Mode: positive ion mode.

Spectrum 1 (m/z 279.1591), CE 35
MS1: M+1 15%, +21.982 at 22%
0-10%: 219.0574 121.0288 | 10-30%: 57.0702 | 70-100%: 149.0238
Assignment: [M+H]+ of C16H22O4; probably Dibutyl phthalate, CCCCOC(=O)c1ccccc1C(=O)OCCCC or a near isomer. Confidence 0.82. RT = 13.6 min.
Fragment ions: 149.0238: C8H5O3+; 57.0702: C4H9+
Candidates for C16H22O4 [M+H]+, with the chance of each: Dibutyl phthalate, CCCCOC(=O)c1ccccc1C(=O)OCCCC, p=0.82; Diisobutyl phthalate, CC(C)COC(=O)c1ccccc1C(=O)OCC(C)C, p=0.06; not listed, p=0.12

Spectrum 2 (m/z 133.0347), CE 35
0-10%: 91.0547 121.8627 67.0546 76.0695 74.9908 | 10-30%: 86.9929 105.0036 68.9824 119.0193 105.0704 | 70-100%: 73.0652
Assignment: Probably not a sample metabolite as such: magnesium adduct ion, MgC3H9O4+. Confidence 0.97. The spectrum may be mixed. RT = 13.6 min

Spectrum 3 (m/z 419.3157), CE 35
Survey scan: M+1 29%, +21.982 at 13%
0-10%: 307.9426 101.9936 150.8761 117.8360 98.0244 302.1524 203.0868 59.0483 | 10-30%: 57.0702 85.1016 | 30-70%: 71.0860 | 70-100%: 149.0239
Assignment: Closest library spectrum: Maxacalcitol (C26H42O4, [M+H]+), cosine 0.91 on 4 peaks; too weak to name it. Formula candidates: C26H43O4+, score 0.89. If right, neutral C26H42O4, [M+H]+. If C26H43O4+: main product ions: 149.0239 C8H5O3+, 85.1016 C6H13+, 71.0860 C5H11+, 57.0702 C4H9+. RT = 13.6 min

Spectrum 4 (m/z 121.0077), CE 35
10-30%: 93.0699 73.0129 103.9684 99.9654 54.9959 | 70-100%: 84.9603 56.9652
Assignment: Probably not a sample metabolite as such: calcium adduct ion, CaC4H5N2+. This scan alone may not settle the call. Confidence 0.90. The spectrum may be mixed. RT = 13.6 min

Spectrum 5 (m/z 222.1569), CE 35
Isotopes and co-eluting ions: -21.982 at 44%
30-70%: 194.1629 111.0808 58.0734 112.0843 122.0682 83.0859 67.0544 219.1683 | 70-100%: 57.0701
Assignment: Ion formula C14H21O2+; adduct and structure open. What was isolated is the M+1 isotope of that ion. RT = 13.6 min

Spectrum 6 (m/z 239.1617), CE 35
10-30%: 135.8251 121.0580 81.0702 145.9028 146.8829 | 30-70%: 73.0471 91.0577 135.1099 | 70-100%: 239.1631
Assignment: Likely siloxane background ion. This scan alone may not settle the call. Confidence 0.93. The spectrum may be mixed. RT = 13.6 min

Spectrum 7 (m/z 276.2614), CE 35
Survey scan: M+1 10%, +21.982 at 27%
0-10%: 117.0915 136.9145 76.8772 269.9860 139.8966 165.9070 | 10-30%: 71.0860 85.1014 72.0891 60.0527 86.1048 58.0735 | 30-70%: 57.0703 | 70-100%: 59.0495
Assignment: Likely formula C16H34O3 ([M+H]+, ion C16H35O3+). What was isolated is the M+1 isotope of that ion. Confidence 0.92. RT = 13.6 min

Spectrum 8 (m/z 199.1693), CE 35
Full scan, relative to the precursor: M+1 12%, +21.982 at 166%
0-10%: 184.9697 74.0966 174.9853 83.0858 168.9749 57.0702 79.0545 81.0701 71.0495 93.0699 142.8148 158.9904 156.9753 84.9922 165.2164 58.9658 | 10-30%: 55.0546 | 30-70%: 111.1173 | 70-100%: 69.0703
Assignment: Likely formula C12H22O2 ([M+H]+, ion C12H23O2+). Confidence 0.86. RT = 13.6 min.
Fragment ions: 111.1173: C8H15+ (loss of C4H8O2); 83.0858: C6H11+; 79.0545: C6H7+; 69.0703: C5H9+; 57.0702: C4H9+; 55.0546: C4H7+

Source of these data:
Source: Vibrio cholerae
Acquired on: Thermo Fusion Orbitrap
Method: rp pos
Material: bacterial cells
Strain: N16961 background
This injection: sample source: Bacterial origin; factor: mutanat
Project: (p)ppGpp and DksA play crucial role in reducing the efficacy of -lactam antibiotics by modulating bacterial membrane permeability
